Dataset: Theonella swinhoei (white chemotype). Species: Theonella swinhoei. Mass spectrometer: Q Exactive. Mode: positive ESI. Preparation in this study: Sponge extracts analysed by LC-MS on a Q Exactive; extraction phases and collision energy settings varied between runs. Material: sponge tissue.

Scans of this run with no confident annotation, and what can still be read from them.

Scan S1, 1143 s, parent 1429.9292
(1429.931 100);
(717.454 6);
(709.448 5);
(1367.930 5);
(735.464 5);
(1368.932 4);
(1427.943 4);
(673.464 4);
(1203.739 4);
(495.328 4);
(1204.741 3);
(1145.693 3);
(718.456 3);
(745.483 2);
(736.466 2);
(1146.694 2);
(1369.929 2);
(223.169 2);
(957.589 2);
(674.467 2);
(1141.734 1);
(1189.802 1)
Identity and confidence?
Best ion formula, uncertain: C78H134NaO21+. Another ion of the same compound would help confirm this.

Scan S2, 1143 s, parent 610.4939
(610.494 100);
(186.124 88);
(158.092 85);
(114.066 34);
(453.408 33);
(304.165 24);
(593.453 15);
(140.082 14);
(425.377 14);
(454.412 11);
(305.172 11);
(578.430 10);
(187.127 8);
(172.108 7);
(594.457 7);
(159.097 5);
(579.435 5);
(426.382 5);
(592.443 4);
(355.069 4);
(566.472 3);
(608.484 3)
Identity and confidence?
Low-mass fragments fit 140.082 C6H10N3O+, 114.066 C4H8N3O+.

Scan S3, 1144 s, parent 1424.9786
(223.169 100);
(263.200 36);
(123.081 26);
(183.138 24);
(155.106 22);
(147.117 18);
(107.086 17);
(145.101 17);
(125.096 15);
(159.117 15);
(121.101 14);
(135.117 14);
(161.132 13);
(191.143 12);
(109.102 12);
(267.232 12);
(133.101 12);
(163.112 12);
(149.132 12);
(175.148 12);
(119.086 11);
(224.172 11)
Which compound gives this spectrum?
Best ion formula, uncertain: C78H138NO21+. Another ion of the same compound would help confirm this. (p = 0.78)

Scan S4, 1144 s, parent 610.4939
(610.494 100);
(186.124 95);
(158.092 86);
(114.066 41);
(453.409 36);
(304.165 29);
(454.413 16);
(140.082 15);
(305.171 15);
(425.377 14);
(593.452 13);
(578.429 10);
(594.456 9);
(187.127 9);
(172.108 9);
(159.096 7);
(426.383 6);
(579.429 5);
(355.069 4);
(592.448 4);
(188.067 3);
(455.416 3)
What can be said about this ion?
Low-mass fragments fit 172.108 C7H14N3O2+, 140.082 C6H10N3O+, 114.066 C4H8N3O+.

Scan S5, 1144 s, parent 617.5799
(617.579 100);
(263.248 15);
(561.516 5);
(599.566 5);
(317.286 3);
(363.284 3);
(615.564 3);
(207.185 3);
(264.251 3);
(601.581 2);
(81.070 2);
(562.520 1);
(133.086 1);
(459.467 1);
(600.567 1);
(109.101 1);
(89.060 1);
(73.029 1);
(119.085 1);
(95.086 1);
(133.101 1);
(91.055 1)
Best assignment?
Low-mass fragments fit 119.085 C9H11+, 109.101 C8H13+, 89.060 C4H9O2+, 81.070 C6H9+, 73.029 C3H5O2+.

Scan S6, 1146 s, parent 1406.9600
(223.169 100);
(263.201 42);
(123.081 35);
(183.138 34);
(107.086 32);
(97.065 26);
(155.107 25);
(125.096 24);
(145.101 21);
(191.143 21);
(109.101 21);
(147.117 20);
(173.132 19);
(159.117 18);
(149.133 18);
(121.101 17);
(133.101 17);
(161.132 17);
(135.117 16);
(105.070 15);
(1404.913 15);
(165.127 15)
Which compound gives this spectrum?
Fragment formulas: 263.201 C17H27O2+, 183.138 C11H19O2+, 123.081 C8H11O+, 107.086 C8H11+. Best ion formula, uncertain: C78H136NO20+. (p = 0.51)

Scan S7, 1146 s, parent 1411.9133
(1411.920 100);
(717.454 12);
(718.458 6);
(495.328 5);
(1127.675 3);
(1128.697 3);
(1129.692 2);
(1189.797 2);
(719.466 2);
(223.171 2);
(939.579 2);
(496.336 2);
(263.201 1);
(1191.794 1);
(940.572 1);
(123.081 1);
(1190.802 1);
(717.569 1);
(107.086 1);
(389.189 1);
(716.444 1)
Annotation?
Best ion formula, uncertain: C78H132NaO20+.

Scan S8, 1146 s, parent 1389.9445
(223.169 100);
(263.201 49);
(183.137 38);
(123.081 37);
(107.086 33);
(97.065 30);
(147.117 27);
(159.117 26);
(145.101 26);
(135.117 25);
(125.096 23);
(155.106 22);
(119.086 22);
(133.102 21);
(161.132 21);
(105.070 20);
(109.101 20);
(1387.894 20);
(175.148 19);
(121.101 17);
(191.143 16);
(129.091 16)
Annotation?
Peaks explained: 263.201 C17H27O2+, 123.081 C8H11O+, 107.086 C8H11+, 97.065 C6H9O+. Best ion formula, uncertain: C78H133O20+. (p = 0.81)

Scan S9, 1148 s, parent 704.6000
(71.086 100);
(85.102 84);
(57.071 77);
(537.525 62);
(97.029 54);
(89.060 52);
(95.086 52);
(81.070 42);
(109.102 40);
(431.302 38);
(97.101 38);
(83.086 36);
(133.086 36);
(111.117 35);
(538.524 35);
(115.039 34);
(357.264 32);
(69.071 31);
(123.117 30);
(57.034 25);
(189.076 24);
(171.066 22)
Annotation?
Fragments: 537.525 C35H69O3+, 97.029 C5H5O2+, 95.086 C7H11+, 85.102 C6H13+, 71.086 C5H11+, 57.071 C4H9+. [M+NH4]+ of C40H78O8; a weak lead is CCCCCCC(C)CCCCCCCCCOCC(COC1C(O)C(O)C(O)C1O)OC(=O)CCCCCCCCCCC(C)CC or something close to it. (p = 0.51)

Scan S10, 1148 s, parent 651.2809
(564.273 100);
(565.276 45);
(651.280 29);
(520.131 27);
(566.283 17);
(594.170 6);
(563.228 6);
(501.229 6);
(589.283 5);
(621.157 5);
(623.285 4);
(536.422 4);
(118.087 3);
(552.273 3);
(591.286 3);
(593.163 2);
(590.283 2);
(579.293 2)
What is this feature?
Ranked ion formulas (unconfirmed): C32H42F3N4O5S+ 0.11.

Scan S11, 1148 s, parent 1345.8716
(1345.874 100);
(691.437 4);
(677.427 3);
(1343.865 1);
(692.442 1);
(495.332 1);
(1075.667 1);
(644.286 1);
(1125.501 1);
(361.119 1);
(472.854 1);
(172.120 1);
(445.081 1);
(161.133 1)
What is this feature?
Best ion formula, uncertain: C73H126NaO20+. A better scan would help confirm this.

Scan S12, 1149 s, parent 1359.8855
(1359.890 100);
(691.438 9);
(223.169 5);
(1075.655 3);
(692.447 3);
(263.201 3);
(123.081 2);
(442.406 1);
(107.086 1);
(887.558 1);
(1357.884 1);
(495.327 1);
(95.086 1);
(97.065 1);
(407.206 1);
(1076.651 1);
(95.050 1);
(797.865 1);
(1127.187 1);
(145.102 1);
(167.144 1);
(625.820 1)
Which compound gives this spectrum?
Best ion formula, uncertain: C74H128NaO20+. A better scan would help confirm this.

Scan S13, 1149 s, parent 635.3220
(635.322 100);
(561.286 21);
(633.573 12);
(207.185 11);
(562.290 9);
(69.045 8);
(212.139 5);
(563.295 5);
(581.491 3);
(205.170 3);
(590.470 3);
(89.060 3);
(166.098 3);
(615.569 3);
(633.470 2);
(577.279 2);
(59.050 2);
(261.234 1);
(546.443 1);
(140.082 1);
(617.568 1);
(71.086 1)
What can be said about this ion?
Best ion formula, uncertain: C38H43N4O5+. Likely class: Tetrapyrroles and derivatives. (p = 0.60)

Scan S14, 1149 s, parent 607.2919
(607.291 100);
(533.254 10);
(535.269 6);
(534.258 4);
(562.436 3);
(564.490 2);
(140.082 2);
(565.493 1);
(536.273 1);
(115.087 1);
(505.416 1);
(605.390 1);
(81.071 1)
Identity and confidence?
Best ion formula, uncertain: C36H39N4O5+. Another ion of the same compound would help confirm this.

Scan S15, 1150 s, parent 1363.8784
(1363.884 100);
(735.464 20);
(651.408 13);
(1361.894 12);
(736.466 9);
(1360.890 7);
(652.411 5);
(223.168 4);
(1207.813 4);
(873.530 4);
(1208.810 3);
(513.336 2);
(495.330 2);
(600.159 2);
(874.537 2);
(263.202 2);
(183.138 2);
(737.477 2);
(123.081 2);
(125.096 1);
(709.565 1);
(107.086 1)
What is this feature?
Low-mass fragments fit 125.096 C8H13O+, 123.081 C8H11O+.

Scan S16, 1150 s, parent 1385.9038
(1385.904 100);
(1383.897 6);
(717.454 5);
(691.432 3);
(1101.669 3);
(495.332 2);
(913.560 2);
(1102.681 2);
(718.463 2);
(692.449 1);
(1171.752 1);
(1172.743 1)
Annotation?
Best ion formula, uncertain: C76H130NaO20+. A better scan would help confirm this.

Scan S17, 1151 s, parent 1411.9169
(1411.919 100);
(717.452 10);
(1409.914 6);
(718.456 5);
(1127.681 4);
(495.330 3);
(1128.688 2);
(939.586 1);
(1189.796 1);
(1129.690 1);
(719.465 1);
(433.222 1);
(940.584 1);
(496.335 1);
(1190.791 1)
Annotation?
Fragment formulas: 1189.796 C65H114NaO17+, 1127.681 C59H99O20+, 433.222 C22H34NaO7+. Best ion formula, uncertain: C78H132NaO20+.

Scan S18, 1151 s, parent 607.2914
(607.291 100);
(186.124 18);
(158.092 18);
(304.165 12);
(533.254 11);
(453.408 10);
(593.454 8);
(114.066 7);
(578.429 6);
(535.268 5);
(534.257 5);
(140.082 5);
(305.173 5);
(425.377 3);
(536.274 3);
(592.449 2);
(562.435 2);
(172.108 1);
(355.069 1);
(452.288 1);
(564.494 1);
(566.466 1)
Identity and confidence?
Low-mass fragments fit 140.082 C6H10N3O+, 114.066 C4H8N3O+.

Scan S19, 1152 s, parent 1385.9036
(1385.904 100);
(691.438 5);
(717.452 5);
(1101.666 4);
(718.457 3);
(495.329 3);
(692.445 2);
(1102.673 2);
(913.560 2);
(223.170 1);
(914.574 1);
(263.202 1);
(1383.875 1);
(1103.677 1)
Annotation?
Fragments: 1101.666 C57H97O20+, 495.329 C35H43O2+, 263.202 C17H27O2+, 223.170 C14H23O2+. Likely formula C76H130O20 ([M+Na]+, ion C76H130NaO20+).

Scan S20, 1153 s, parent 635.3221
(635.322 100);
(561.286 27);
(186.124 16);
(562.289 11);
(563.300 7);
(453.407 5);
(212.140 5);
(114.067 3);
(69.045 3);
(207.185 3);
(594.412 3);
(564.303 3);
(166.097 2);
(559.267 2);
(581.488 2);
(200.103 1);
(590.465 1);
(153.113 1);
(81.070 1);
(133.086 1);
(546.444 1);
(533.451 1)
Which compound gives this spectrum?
Low-mass fragments fit 166.097 C8H12N3O+, 114.067 C4H8N3O+, 69.045 C3H5N2+.

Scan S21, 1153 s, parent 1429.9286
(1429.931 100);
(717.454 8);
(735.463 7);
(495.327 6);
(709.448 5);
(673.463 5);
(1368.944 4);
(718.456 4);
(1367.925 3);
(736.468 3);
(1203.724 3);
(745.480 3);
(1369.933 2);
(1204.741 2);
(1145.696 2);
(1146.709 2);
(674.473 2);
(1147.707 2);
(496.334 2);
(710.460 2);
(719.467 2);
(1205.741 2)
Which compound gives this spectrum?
Best ion formula, uncertain: C78H134NaO21+. Another ion of the same compound would help confirm this.

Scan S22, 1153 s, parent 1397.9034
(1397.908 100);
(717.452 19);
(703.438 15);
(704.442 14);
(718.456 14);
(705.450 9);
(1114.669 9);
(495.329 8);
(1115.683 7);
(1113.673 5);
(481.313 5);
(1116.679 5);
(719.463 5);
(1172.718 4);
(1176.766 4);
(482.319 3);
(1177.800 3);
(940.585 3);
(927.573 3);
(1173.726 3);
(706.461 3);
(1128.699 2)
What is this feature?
Assigned ions: 927.573 C49H83O16+, 481.313 C34H41O2+. Best ion formula, uncertain: C77H130NaO20+.
